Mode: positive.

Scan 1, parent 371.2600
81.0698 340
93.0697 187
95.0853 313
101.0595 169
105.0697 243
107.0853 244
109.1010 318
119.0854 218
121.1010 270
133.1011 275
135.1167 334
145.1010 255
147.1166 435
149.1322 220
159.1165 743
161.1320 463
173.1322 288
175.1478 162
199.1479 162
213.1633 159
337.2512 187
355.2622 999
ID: Composition C24H35O3+; not identified further. Estimated probability 0.96. Retention time: 240 s.
Chance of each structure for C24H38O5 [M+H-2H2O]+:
- CC(CCC(=O)O)C1CCC2C3C(O)C(=O)C4CC(O)CCC4(C)C3CCC12C, p=0.10
- none of these, p=0.90

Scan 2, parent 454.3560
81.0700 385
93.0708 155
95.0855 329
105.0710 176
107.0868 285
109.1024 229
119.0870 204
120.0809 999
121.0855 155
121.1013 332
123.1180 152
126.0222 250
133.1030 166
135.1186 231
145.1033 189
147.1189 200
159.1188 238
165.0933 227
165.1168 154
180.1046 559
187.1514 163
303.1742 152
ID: Best ion formula, uncertain: C26H48NO5+. This scan alone may not settle the call. Retention time: 240 s.

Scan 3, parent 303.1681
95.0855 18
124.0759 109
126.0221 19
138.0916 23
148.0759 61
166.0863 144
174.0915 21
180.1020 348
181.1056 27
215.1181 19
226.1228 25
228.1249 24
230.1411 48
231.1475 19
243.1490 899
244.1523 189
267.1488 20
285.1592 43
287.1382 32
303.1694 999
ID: Peaks explained: 243.1490 C15H19N2O+, 180.1020 C10H14NO2+, 166.0863 C9H12NO2+. [M+H]+ of C17H22N2O3; a weak lead is CCC1=C(C)C(=O)NC1=Cc1[nH]c(C)c(CCC(=O)O)c1C or something close to it. Likely class: Tetrapyrroles and derivatives. Estimated probability 0.52. Retention time: 240 s.
Chance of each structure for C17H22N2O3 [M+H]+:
- CCC1=C(C)C(=O)NC1=Cc1[nH]c(C)c(CCC(=O)O)c1C, p=0.29
- CCC1=C(CC)C(=Cc2[nH]cc(CCC(=O)O)c2C)NC1=O, p=0.05
- CCC1=C(C)C(=O)NC1=Cc1cc(C)c(CCCC(=O)O)[nH]1, p=0.04
- none of these, p=0.62

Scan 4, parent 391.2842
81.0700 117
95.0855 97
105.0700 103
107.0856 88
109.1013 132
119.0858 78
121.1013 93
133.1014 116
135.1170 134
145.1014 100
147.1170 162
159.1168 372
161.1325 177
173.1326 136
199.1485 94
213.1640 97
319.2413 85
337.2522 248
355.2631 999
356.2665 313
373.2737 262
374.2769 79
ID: Mass differences fit H2O to 373.2737, 2 H2O to 355.2631, 3 H2O to 337.2522. [M+H-H2O]+ of C24H40O5; probably cholic acid, CC(CCC(=O)O)C1CCC2C3C(O)CC4CC(O)CCC4(C)C3CC(O)C12C or a near isomer. Likely class: Steroids and steroid derivatives. Estimated probability 0.74. Retention time: 241 s.
Chance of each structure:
- cholic acid, CC(CCC(=O)O)C1CCC2C3C(O)CC4CC(O)CCC4(C)C3CC(O)C12C as [M+H-H2O]+, p=0.35
- CC(CCC(=O)O)C1CCC2C3CCC4CC(O)CCC4(C)C34OC4CC12C as [M+H]+, p=0.04
- 3beta-Hydroxy-11-oxo-5beta-cholan-24-oic Acid, CC(CCC(=O)O)C1CCC2C3CCC4CC(O)CCC4(C)C3C(=O)CC12C as [M+H]+, p=0.04
- CC(CCC(=O)O)C1CCC2C3C(O)CC4CC(O)CCC4(C)C3C(O)CC12C as [M+H-H2O]+, p=0.04
- 3alpha,12alpha,15alpha-Trihydroxy-5beta-cholan-24-oic Acid, CC(CCC(=O)O)C1CC(O)C2C3CCC4CC(O)CCC4(C)C3CC(O)C12C as [M+H-H2O]+, p=0.04
- none of these, p=0.49

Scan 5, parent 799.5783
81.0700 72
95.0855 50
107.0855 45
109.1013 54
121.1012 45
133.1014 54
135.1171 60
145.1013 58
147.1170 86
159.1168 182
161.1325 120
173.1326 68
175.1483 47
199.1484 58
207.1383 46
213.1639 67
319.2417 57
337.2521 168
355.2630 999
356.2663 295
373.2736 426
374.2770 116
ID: Fragments with one fitting formula: 173.1326 C13H17+, 161.1325 C12H17+, 159.1168 C12H15+, 147.1170 C11H15+, 145.1013 C11H13+, 135.1171 C10H15+, 109.1013 C8H13+, 81.0700 C6H9+. No confident formula. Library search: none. Retention time: 242 s.

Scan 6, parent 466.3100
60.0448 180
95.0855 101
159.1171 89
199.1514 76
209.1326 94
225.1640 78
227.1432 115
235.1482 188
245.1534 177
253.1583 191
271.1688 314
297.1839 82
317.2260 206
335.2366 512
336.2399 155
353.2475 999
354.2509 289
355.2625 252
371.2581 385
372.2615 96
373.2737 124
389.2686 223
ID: Fragments with one fitting formula: 159.1171 C12H15+, 95.0855 C7H11+, 60.0448 C2H6NO+. No confident formula. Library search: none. Retention time: 243 s.

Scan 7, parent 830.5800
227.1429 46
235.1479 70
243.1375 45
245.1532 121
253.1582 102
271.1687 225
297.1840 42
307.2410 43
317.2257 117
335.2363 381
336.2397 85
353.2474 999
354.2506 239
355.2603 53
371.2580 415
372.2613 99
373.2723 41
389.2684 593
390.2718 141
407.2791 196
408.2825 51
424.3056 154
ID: [2M+NH4]+ of C24H38O5; probably 3-alpha-7-beta-12-keto, CC(CCC(=O)O)C1CCC2C3C(O)CC4CC(O)CCC4(C)C3CC(=O)C12C or a near isomer. Likely class: Steroids and steroid derivatives. Another ion of the same compound would help confirm this. Estimated probability 0.76. Retention time: 244 s.

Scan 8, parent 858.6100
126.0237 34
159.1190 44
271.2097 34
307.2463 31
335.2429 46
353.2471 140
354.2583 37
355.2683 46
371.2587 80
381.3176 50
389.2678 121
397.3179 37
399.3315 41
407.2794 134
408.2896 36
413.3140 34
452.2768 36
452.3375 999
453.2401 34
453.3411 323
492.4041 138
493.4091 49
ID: Best ion formula, uncertain: C50H84NO10+. Another ion of the same compound would help confirm this. Estimated probability 0.63. Retention time: 245 s.

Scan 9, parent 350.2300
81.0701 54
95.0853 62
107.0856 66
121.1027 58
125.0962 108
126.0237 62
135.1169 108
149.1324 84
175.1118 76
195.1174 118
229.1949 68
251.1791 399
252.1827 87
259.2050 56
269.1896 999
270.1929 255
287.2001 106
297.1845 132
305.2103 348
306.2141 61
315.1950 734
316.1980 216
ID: Mass differences fit CH3NO to 305.2103. Fragments: 315.1950 C20H27O3+, 305.2103 C19H29O3+, 269.1896 C19H25O+, 251.1791 C19H23+. [M+NH4]+ of C20H28O4; a weak lead is CC(C)(O)c1ccc2c(c1)C(O)CC1C(C)(C(=O)O)CCCC21C or something close to it. Estimated probability 0.63. Retention time: 246 s.
Chance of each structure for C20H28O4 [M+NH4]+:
- CC(C)(O)c1ccc2c(c1)C(O)CC1C(C)(C(=O)O)CCCC21C, p=0.27
- CC(CO)c1ccc2c(c1)C(O)CC1C(C)(C(=O)O)CCCC21C, p=0.12
- 1beta,7beta-Dihydroxydehydroabietic acid, CC(C)c1ccc2c(c1)C(O)CC1C(C)(C(=O)O)CCC(O)C21C, p=0.05
- CC(C)(O)c1ccc2c(c1)CCC1C(C)(C(=O)O)CCC(O)C21C, p=0.03
- CC(O)(CO)c1ccc2c(c1)CCC1C(C)(C(=O)O)CCCC21C, p=0.03
- none of these, p=0.50

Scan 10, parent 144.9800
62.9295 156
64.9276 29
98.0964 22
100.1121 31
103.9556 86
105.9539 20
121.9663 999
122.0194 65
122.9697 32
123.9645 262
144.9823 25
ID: Likely inorganic or metal-containing ion. Estimated probability 0.80. Retention time: 251 s.

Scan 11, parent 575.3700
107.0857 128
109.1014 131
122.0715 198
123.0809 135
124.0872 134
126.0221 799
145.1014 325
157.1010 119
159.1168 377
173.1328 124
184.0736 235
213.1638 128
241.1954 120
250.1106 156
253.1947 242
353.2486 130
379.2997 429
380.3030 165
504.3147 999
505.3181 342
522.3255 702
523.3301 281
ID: [M+NH4]+ of C29H51NO7S; a weak lead is CC(CCCC(C)C1CCC2C3C(O)CC4CC(O)CCC4(C)C3CC(O)C12C)C(=O)NCCS(=O)(=O)O or something close to it. Estimated probability 0.52. Retention time: 253 s.
Chance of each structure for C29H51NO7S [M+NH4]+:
- CC(CCCC(C)C1CCC2C3C(O)CC4CC(O)CCC4(C)C3CC(O)C12C)C(=O)NCCS(=O)(=O)O, p=0.27
- CC(CCCC(C)C1CCC2C3C(O)CC4CC(O)CC(O)C4(C)C3CCC12C)C(=O)NCCS(=O)(=O)O, p=0.03
- none of these, p=0.70

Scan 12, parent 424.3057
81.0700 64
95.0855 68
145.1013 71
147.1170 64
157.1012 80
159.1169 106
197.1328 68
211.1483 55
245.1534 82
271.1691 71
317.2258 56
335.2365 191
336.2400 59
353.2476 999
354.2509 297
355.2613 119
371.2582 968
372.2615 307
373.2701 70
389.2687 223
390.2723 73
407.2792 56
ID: Mass differences fit H2O + NH3 to 389.2687. Fragments: 389.2687 C24H37O4+, 371.2582 C24H35O3+, 353.2476 C24H33O2+. [M+NH4]+ of C24H38O5; probably 3-Dehydrocholic acid, CC(CCC(=O)O)C1CCC2C3C(O)CC4CC(=O)CCC4(C)C3CC(O)C12C or a near isomer. Estimated probability 0.86. Retention time: 254 s.
Chance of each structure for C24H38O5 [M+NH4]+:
- 3-Dehydrocholic acid, CC(CCC(=O)O)C1CCC2C3C(O)CC4CC(=O)CCC4(C)C3CC(O)C12C, p=0.38
- none of these, p=0.62

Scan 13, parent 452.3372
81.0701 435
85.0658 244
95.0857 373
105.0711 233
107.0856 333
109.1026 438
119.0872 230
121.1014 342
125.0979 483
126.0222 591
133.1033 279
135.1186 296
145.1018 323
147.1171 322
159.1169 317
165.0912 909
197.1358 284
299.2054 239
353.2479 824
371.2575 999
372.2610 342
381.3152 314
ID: Best ion formula, uncertain: C26H46NO5+. Estimated probability 0.54. Retention time: 254 s.

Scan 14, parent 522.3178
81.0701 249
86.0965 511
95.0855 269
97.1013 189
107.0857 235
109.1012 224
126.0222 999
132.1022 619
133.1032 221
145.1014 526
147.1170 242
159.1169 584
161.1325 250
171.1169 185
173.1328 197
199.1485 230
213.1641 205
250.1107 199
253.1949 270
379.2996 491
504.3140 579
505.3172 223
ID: Fragments with one fitting formula: 161.1325 C12H17+, 159.1169 C12H15+, 147.1170 C11H15+, 145.1014 C11H13+, 107.0857 C8H11+, 95.0855 C7H11+, 86.0965 C5H12N+, 81.0701 C6H9+. Often a marker: 86.0965 (leucine or isoleucine immonium); isomers are possible. Tentative formulas, best first: C27H44N3O7+ (score 0.12, explains 89%). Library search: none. Retention time: 254 s.

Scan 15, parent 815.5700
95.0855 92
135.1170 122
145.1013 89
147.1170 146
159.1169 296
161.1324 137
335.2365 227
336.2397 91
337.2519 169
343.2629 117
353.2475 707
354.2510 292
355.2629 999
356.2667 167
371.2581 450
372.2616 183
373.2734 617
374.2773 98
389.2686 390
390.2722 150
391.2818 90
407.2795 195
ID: Fragments with one fitting formula: 161.1324 C12H17+, 159.1169 C12H15+, 147.1170 C11H15+, 145.1013 C11H13+, 135.1170 C10H15+, 95.0855 C7H11+. No confident formula. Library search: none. Retention time: 255 s.

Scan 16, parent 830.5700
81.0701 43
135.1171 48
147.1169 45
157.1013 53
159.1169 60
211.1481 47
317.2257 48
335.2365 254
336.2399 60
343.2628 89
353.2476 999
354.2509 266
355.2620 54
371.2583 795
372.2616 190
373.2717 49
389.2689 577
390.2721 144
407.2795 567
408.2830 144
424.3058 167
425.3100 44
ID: Fragments with one fitting formula: 159.1169 C12H15+, 157.1013 C12H13+. No confident formula. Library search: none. Retention time: 255 s.

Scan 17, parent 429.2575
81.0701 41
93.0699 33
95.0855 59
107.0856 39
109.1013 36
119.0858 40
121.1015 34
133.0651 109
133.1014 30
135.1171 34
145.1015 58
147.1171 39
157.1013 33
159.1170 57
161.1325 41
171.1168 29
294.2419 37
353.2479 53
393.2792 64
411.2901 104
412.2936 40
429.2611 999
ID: C24H38NaO5+; most likely C24H38O5 as [M+Na]+. No structure assigned. This scan alone may not settle the call. Estimated probability 0.81. Retention time: 255 s.
Chance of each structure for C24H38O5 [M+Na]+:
- 3-Dehydrocholic acid, CC(CCC(=O)O)C1CCC2C3C(O)CC4CC(=O)CCC4(C)C3CC(O)C12C, p=0.19
- 3alpha,6beta,7beta-Trihydroxy-5beta-chol-22-en-24-oic Acid, CC(C=CC(=O)O)C1CCC2C3C(O)C(O)C4CC(O)CCC4(C)C3CCC12C, p=0.04
- none of these, p=0.77

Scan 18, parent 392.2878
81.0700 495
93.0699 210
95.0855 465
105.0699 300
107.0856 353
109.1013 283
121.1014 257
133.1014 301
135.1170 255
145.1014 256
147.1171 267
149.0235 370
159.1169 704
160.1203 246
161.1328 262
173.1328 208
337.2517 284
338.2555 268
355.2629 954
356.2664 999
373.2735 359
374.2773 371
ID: Mass differences fit H2O to 374.2773, 2 H2O to 356.2664, 3 H2O to 338.2555. C24H39O4+; most likely C24H38O4 as [M+H]+. No structure assigned. The selected precursor is its M+1 isotope peak. Estimated probability 0.76. Retention time: 256 s.

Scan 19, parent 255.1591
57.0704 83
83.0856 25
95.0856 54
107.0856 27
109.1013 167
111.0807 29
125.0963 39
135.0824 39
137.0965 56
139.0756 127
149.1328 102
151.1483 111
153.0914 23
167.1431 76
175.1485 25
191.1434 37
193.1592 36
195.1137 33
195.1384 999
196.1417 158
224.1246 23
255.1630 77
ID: Mass differences fit C2H4O2 to 195.1384, C6H10O4 to 109.1013. C14H23O4+; most likely C14H22O4 as [M+H]+. No structure assigned. Estimated probability 0.90. Retention time: 256 s.

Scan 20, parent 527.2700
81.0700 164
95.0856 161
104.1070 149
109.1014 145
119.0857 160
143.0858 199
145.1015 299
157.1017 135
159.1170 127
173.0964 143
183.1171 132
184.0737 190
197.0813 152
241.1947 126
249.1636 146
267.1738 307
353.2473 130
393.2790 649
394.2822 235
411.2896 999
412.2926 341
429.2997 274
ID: C27H43O8S+; most likely C27H42O8S as [M+H]+. No structure assigned. Estimated probability 0.76. Retention time: 257 s.

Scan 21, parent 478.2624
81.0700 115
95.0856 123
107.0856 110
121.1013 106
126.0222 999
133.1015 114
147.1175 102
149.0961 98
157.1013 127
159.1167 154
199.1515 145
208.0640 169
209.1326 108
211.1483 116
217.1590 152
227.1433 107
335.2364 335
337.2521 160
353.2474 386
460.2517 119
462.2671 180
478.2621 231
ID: Mass differences fit H2O to 460.2517. Fragment formulas: 353.2474 C24H33O2+, 126.0222 C2H8NO3S+. [M+H-2H2O]+ of C26H43NO7S; probably CC(CCC(=O)NCCS(=O)(=O)O)C1CCC2C3C(O)CC4CC(=O)CCC4(C)C3CC(O)C12C or a near isomer. Estimated probability 0.78. Retention time: 257 s.

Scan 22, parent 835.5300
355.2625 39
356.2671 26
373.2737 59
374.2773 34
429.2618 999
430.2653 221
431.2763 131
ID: Best ion formula, uncertain: C48H76NaO10+. Likely class: Steroids and steroid derivatives. Estimated probability 0.85. Retention time: 257 s.

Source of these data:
Source: Mus musculus
Mass spectrometer: Q Exactive
Health: obstructive sleep apnea model
Medium: high-fat diet
Treatment: intermittent hypoxia and hypercapnia
Genotype: Ldlr knockout
Method: RPLC positive mode Q Exactive
Time: age 11 weeks
Material: feces
Dataset: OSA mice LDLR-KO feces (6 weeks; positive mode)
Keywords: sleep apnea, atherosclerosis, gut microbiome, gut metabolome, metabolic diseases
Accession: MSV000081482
